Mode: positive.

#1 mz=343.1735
95.085=128 (C7H11+)
107.086=193 (C8H11+)
129.070=116 (C10H9+)
177.073=355 (C11H13S+)
240.232=999
241.236=179
249.164=221 (C19H21+ loss of C2H6O2S)
250.171=119 (C19H22+•)
297.166=284 (C20H25S+ loss of CH2O2)
343.173=567 (C21H27O2S+ precursor)
Annotation: Ion formula probably C21H27O2S+. tR 254 s.

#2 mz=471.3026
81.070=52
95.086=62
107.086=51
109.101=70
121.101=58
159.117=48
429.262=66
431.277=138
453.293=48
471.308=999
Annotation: Neutral losses: H2O to 453.293. Low-mass fragments fit 159.117 C12H15+, 109.101 C8H13+, 107.086 C8H11+, 95.086 C7H11+, 81.070 C6H9+. tR 256 s.

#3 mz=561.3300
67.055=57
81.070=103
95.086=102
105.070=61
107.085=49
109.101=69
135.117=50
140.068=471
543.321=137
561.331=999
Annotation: Neutral losses: H2O to 543.321. Low-mass fragments fit 135.117 C10H15+, 109.101 C8H13+, 107.085 C8H11+, 105.070 C8H9+, 95.086 C7H11+, 81.070 C6H9+, 67.055 C5H7+. Tentative formulas, best first: C32H46N2NaO5+, score 0.22. tR 251 s.

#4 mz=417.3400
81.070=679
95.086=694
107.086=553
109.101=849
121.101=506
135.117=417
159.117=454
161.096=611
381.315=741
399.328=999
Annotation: Neutral losses: H2O to 399.328. Low-mass fragments fit 159.117 C12H15+, 135.117 C10H15+, 109.101 C8H13+, 107.086 C8H11+, 95.086 C7H11+, 81.070 C6H9+. tR 252 s.

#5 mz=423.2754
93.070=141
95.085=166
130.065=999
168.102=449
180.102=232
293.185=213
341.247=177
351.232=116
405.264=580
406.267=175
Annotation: The ion is C24H39O6+. A better scan would help confirm this. Some main peaks are unassigned, so the spectrum may be mixed. tR 252 s.

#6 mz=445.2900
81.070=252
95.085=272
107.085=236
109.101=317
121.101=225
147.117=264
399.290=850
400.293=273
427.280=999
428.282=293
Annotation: Neutral losses: H2O to 427.280. Low-mass fragments fit 147.117 C11H15+, 109.101 C8H13+, 107.085 C8H11+, 95.085 C7H11+, 81.070 C6H9+. Tentative formulas, best first: C25H42NaO5+, score 0.35. tR 255 s.

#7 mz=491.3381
81.070=879 (C6H9+)
95.086=985 (C7H11+)
107.086=882 (C8H11+)
109.101=999 (C8H13+)
119.085=532 (C9H11+)
121.101=802
123.117=542 (C9H15+)
145.101=513 (C11H13+)
147.117=569 (C11H15+)
159.117=542 (C12H15+)
Annotation: Ion formula probably C29H47O6+. Another ion of the same compound would help confirm this. tR 252 s.

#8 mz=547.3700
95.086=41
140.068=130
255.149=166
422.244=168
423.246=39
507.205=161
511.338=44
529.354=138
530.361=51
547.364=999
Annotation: Low-mass fragments fit 95.086 C7H11+. tR 253 s.

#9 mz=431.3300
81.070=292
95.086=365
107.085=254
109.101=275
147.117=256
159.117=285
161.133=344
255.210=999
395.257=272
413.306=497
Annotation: Low-mass fragments fit 161.133 C12H17+, 159.117 C12H15+, 147.117 C11H15+, 109.101 C8H13+, 107.085 C8H11+, 95.086 C7H11+, 81.070 C6H9+. tR 252 s.

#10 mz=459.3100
81.070=766 (C6H9+)
95.086=999 (C7H11+)
107.086=684 (C8H11+)
109.101=981 (C8H13+)
121.101=692
133.101=541 (C10H13+)
145.101=546 (C11H13+)
147.117=500 (C11H15+)
159.117=579 (C12H15+)
423.283=529
Annotation: Ion formula probably C28H43O5+. A better scan would help confirm this. tR 255 s.

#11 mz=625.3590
108.081=146 (C7H10N+)
150.091=358 (C9H12NO+)
166.086=172 (C9H12NO2+)
182.118=999 (C10H16NO2+)
208.097=176 (C11H14NO3+)
275.175=157 (C16H23N2O2+)
291.170=579 (C16H23N2O3+)
292.173=87
307.201=525 (C17H27N2O3+)
333.180=151 (C18H25N2O4+)
Annotation: Ion formula probably C34H49N4O7+. tR 256 s.

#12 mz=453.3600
81.070=356 (C6H9+)
85.065=523 (C5H9O+)
95.085=377 (C7H11+)
107.085=421 (C8H11+)
109.101=548 (C8H13+)
121.101=443
125.096=771 (C8H13O+)
253.195=353
381.316=801 (C27H41O+ loss of H8O4)
411.251=999
Annotation: The ion is C27H49O5+. Class: Steroids and steroid derivatives. tR 253 s.

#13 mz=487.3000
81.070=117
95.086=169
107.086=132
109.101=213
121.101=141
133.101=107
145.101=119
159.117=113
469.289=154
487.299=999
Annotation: Neutral losses: H2O to 469.289. Tentative formulas, best first: C24H43N2O8+, score 0.57; C28H43N2O3S+, score 0.11; C26H48O4PS+, score 0.10. If right, neutral C24H42N2O8, [M+H]+. Assuming C24H43N2O8+: main product ions: 469.289 C24H41N2O7+, 159.117 C12H15+, 145.101 C11H13+, 133.101 C10H13+, 109.101 C8H13+, 107.086 C8H11+, 95.086 C7H11+, 81.070 C6H9+. tR 253 s.

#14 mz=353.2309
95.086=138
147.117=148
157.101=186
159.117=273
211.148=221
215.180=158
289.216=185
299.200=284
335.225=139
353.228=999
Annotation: Neutral losses: 3 H2O to 299.200, CH2O2 + H2O to 289.216. Low-mass fragments fit 159.117 C12H15+, 157.101 C12H13+, 147.117 C11H15+, 95.086 C7H11+. tR 251 s.

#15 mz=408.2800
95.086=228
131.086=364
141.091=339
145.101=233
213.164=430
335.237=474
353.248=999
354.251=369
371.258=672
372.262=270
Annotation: Ion C24H39O5+, likely [M+H]+ of C24H38O5; structure open. What was isolated is the M+1 isotope of that ion. tR 253 s.

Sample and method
Species: Rattus norvegicus
Instrument: Q Exactive
Sample metadata: material: feces
Study: ONR RatStudy
Repository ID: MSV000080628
